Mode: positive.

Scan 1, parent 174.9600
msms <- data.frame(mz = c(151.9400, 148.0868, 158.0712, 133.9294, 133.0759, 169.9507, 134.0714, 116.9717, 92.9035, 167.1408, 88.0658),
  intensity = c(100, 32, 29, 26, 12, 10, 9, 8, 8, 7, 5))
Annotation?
No formula scored well. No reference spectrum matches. tR 9.1 min.

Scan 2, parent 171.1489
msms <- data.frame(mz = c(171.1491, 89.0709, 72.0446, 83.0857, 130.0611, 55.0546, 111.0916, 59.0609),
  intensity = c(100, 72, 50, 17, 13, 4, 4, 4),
  ann = c("C9H19N2O+ precursor", "C3H9N2O+", "C3H6NO+", "C6H11+", NA, "C4H7+", "C6H11N2+", "C2H7N2+"))
Annotation?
Ion C9H19N2O+, likely [M+H]+ of C9H18N2O; structure open. Confidence 0.89. tR 9.1 min.
Structure candidates for C9H18N2O [M+H]+, most likely first: 3-Cyclohexyl-1,1-dimethylurea, CN(C)C(=O)NC1CCCCC1, p=0.22 | none of these, p=0.78

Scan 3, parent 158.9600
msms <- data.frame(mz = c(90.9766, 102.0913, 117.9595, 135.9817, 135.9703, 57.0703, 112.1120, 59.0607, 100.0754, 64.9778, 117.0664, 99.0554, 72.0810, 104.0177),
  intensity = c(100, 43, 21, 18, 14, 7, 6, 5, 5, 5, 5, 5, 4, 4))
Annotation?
Reads as inorganic or metal-containing ion. Confidence 0.80. tR 9.2 min.

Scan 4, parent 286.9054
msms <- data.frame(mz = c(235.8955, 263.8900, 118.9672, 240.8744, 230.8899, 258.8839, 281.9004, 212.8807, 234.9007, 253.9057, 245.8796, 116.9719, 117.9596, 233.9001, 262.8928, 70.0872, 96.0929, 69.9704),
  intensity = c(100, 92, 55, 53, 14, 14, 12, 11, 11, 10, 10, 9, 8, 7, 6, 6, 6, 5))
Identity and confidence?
Reads as inorganic or metal-containing ion. Confidence 0.80. tR 9.2 min.

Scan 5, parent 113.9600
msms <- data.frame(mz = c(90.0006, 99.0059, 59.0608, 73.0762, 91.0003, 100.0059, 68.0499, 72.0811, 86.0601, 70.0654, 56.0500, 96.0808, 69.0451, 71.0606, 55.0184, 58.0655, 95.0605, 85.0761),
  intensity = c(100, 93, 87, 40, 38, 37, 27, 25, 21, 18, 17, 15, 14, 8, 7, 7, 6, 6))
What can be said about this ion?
No formula scored well. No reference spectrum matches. tR 9.2 min.

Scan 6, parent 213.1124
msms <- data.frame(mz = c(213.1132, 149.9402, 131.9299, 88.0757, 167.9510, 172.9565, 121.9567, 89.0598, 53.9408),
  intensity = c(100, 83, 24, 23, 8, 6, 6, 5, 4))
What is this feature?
Reads as inorganic or metal-containing ion. Confidence 0.80. tR 9.2 min.

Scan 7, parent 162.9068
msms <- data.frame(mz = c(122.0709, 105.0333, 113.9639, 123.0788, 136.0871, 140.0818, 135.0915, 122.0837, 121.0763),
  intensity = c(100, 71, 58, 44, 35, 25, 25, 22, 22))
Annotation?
No formula scored well. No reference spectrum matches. tR 9.2 min.

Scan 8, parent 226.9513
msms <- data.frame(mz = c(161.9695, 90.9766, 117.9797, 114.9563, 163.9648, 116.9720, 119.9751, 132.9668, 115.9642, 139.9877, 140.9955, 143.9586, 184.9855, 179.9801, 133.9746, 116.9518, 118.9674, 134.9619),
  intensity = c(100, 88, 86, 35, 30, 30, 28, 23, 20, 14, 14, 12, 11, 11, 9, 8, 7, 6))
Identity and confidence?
Reads as inorganic or metal-containing ion. Confidence 0.80. tR 9.2 min.

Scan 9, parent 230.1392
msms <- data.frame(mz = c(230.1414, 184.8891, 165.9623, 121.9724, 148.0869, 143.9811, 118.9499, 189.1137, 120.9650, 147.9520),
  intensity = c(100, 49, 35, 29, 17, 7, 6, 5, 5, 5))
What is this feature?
Best ion formula, uncertain: C12H16N5+. A better scan would help confirm this. tR 9.2 min.

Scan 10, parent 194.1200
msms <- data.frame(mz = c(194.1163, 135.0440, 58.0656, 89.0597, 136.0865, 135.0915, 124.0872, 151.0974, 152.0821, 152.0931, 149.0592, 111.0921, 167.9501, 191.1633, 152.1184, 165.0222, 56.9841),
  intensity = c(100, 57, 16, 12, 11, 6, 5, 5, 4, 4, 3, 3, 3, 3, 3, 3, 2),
  ann = c("C11H16NO2+ precursor", "C8H7O2+", "C3H8N+", NA, NA, NA, NA, NA, NA, NA, "C9H9O2+", NA, NA, NA, NA, NA, NA))
Which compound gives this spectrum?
Ion C11H16NO2+, likely [M+H]+ of C11H15NO2; structure open. Confidence 0.87. tR 9.3 min.

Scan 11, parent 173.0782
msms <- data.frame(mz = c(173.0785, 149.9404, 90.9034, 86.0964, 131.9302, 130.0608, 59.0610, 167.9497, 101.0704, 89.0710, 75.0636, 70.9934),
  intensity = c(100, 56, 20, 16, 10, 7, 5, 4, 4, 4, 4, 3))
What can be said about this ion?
Reads as inorganic or metal-containing ion. A better scan would help confirm this. Confidence 0.78. tR 9.3 min.

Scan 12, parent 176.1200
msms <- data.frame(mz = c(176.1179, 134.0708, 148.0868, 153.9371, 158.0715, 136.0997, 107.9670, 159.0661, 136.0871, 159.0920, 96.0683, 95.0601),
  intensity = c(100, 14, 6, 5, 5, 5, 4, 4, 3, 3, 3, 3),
  ann = c("C10H14N3+ precursor", "C7H8N3+", "C8H10N3+", NA, NA, "C8H12N2+•", NA, NA, "C7H10N3+", "C10H11N2+", NA, "C5H7N2+"))
Best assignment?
Ion C10H14N3+, likely [M+H]+ of C10H13N3; structure open. Confidence 0.84. tR 9.3 min.

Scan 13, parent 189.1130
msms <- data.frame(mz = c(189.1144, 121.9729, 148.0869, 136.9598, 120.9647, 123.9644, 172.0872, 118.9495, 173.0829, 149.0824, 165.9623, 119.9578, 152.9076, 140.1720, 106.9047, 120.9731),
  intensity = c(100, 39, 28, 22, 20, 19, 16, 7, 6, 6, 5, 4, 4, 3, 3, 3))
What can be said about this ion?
Reads as inorganic or metal-containing ion. Confidence 0.80. tR 9.3 min.

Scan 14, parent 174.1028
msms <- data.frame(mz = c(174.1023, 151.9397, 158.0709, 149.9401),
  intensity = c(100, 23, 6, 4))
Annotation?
Best ion formula, uncertain: C10H12N3+. A better scan would help confirm this. tR 9.3 min.

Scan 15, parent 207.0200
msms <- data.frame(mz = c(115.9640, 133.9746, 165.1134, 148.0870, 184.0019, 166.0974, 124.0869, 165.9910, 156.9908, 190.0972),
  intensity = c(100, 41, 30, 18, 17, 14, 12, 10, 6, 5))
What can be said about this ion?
No formula scored well. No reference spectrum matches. tR 9.3 min.

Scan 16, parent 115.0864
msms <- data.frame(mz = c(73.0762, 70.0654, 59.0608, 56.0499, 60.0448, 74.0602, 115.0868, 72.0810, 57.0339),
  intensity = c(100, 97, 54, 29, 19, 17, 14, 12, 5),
  ann = c("C3H9N2+", "C4H8N+", "C2H7N2+", "C3H6N+", "C2H6NO+", "C3H8NO+", "C5H11N2O+ precursor", "C4H10N+", "C3H5O+"))
Best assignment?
Ion C5H11N2O+, likely [M+H]+ of C5H10N2O; structure open. Confidence 0.74. tR 9.4 min.
Structure candidates for C5H10N2O [M+H]+, most likely first: N-ethanimidoyl-N-methylacetamide, CC(=N)N(C)C(C)=O, p=0.10 | none of these, p=0.90

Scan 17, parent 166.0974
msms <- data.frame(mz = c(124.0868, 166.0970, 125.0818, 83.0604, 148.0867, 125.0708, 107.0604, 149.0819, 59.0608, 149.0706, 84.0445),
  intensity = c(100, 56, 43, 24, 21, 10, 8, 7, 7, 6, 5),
  ann = c("C6H10N3+", "C8H12N3O+ precursor", NA, "C4H7N2+", "C8H10N3+", "C6H9N2O+", "C6H7N2+", NA, "C2H7N2+", "C8H9N2O+", "C4H6NO+"))
What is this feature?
Ion C8H12N3O+, likely [M+H]+ of C8H11N3O; structure open. Confidence 0.88. tR 9.4 min.
Structure candidates for C8H11N3O [M+H]+, most likely first: N-(2,5-dimethylpyrimidin-4-yl)acetamide, CC(=O)Nc1nc(C)ncc1C (in silico), p=0.09 | CC(=O)Nc1cnc(C)nc1C (in silico), p=0.04 | CC(=O)Nc1nc(C)cnc1C (in silico), p=0.04 | none of these, p=0.83

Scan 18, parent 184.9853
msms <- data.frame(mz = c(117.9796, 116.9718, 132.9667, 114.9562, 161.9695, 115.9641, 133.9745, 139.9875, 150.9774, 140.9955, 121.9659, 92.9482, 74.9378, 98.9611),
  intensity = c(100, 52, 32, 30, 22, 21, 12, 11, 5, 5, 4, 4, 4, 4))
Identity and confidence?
Reads as inorganic or metal-containing ion. Confidence 0.80. tR 9.5 min.

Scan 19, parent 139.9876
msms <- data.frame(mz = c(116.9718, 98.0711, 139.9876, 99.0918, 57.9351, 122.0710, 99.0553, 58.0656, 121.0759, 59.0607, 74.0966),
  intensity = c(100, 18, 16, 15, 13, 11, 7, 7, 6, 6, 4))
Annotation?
Likely nickel adduct ion: NiC4H6N2+. Confidence 0.60. tR 9.6 min.

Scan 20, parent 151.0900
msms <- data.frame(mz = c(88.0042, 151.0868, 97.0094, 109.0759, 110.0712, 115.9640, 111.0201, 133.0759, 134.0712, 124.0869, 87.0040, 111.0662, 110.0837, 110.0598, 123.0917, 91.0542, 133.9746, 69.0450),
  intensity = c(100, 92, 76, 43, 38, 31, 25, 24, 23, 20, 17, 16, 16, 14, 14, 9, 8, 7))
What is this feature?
No formula scored well. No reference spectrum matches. tR 9.6 min.

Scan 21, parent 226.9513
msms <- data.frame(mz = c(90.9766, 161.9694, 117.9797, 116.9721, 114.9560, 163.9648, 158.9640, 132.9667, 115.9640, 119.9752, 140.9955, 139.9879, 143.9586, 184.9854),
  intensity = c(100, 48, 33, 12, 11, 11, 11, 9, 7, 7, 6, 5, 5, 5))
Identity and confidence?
Reads as inorganic or metal-containing ion. Confidence 0.80. tR 9.7 min.

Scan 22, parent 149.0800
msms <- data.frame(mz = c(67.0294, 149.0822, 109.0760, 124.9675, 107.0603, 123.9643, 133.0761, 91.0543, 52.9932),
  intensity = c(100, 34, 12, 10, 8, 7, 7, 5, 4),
  ann = c("C3H3N2+", "C7H9N4+ precursor", "C6H9N2+", NA, "C6H7N2+", NA, NA, NA, NA))
Best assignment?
Ion C7H9N4+, likely [M+H]+ of C7H8N4; structure open. Confidence 0.89. tR 9.8 min.

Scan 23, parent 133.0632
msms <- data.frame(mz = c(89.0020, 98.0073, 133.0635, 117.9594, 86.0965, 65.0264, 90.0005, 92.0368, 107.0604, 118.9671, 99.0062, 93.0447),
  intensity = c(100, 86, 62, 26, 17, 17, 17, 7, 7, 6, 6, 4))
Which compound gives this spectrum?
No formula scored well. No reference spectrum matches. tR 9.8 min.

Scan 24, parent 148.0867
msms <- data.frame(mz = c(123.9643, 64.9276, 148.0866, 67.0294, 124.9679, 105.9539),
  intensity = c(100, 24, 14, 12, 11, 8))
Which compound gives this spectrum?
Best ion formula, uncertain: C8H10N3+. May be an in-source fragment. Some main peaks are unassigned, so the spectrum may be mixed. tR 9.8 min.

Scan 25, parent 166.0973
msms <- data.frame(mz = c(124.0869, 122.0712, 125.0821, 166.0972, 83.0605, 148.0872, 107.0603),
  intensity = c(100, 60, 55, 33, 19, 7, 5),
  ann = c("C6H10N3+", "C6H8N3+", NA, "C8H12N3O+ precursor", "C4H7N2+", "C8H10N3+", "C6H7N2+"))
What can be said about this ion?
Ion C8H12N3O+, likely [M+H]+ of C8H11N3O; structure open. Confidence 0.89. tR 9.9 min.
Structure candidates for C8H11N3O [M+H]+, most likely first: N-[(2-methylpyrimidin-4-yl)methyl]acetamide, CC(=O)NCc1ccnc(C)n1, p=0.05 | CC(=O)Cc1cnc(C)nc1N (in silico), p=0.05 | Cc1ncc(CCC=O)c(N)n1 (in silico), p=0.03 | none of these, p=0.87

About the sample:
Organism or sample type: Homo sapiens
Acquired on: Q Exactive
This injection: extract: 80% methanol; material: saliva; time: 12:00 h
Dataset: SEED - Saliva Dataset
Keywords: saliva, human, SEED
